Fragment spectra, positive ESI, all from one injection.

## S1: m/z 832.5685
832.5709 33 C44H83NO11P+ precursor
830.5809 16
800.4659 13
497.2870 29 C23H46O9P+
481.2230 14
447.0029 13
437.1974 13 C26H29O6+
393.2429 13 C26H33O3+
389.2573 16 C23H35NO4+•
371.3012 12
366.1976 13
234.0172 13 C7H9NO6P+
185.1110 15
184.0739 100 C5H15NO4P+
168.0799 13 C12H10N+
164.9198 14
119.0932 13
111.0782 14
Best ion formula, uncertain: C44H83NO11P+. Elutes at 496 s.
Candidates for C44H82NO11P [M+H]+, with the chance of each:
  p-isopgf2-pc, CCCCCCCCCCCCCCCC(=O)OCC(COP(=O)([O-])OCC[N+](C)(C)C)OC(=O)CCCC=CCC1C(O)CC(O)C1C=CC(O)CCCCC 14%
  other 86%

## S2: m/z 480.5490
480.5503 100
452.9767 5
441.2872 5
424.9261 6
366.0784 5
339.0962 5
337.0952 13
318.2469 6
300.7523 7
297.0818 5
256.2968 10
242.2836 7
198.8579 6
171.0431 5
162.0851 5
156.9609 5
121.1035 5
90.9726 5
Best ion formula, uncertain: C33H70N+. Elutes at 571 s.

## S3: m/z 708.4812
658.4514 8
532.3667 11
473.2913 14 C24H44NO6P+•
400.3258 8
375.2537 14 C23H35O4+
374.2369 11
373.3116 7 C25H41O2+
373.2368 13
372.2499 9 C16H39NO6P+
371.2560 11 C17H40O6P+
353.1754 7 C22H25O4+
315.1165 7
267.1203 8
186.0827 7
185.0727 11
184.0741 100 C5H15NO4P+
119.0907 7
104.1080 9
Best ion formula, uncertain: C36H71NO10P+. Likely class: Glycerophospholipids. Elutes at 442 s.

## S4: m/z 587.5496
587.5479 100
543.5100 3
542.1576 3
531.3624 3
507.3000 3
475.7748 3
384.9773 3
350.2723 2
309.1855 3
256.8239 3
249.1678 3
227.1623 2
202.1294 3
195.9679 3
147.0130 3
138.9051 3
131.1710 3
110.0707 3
Ion formula C36H72N2NaO2+; adduct and structure open. This ion alone may not settle the call. Elutes at 635 s.

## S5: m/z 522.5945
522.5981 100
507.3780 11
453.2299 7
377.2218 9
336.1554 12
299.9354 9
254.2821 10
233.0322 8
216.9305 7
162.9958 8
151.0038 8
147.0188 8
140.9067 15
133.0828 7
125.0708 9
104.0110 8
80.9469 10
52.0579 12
Best ion formula, uncertain: C36H76N+. This scan alone may not settle the call. Elutes at 705 s.

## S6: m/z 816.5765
816.5853 17
814.5462 16
709.6005 14 C43H81O7+
569.3271 15
441.2979 15
277.9439 14
273.1790 15
254.1475 14
234.1272 13 C17H16N+
229.0210 14
216.1363 14
185.0739 19
184.0741 100 C5H15NO4P+
178.1196 13
124.9961 15
104.1058 16
98.9841 14 H4O4P+
86.0991 16
Best ion formula, uncertain: C44H83NO10P+. Likely class: Glycerophospholipids. Elutes at 538 s.

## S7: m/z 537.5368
299.3059 18 C18H39N2O+
283.2842 24
282.2799 100 C18H36NO+
281.2969 22
Best ion formula, uncertain: C34H69N2O2+. This scan alone may not settle the call. Elutes at 734 s.
Candidates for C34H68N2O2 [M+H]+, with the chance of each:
  N-[2-(hexadecanoylamino)ethyl]hexadecanamide, CCCCCCCCCCCCCCCC(=O)NCCNC(=O)CCCCCCCCCCCCCCC 22%
  2-hexyl-N-[2-(2-hexyldecanoylamino)ethyl]decanamide, CCCCCCCCC(CCCCCC)C(=O)NCCNC(=O)C(CCCCCC)CCCCCCCC 7%
  other 71%

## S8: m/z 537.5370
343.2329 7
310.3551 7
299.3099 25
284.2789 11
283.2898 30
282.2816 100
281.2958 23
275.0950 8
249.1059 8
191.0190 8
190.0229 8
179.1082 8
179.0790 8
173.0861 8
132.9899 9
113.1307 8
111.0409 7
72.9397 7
Best ion formula, uncertain: C34H69N2O2+. This scan alone may not settle the call. Elutes at 730 s.

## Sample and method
Species named by the depositors: Porites
Instrument: maXis
Study design: Metabolomics of coral and algal interface samples, with Porites coral listed as the organism. Blanks and pooled QC runs are included.
This injection: method: maXis QTOF
Study: Coral Interface Metabolomics
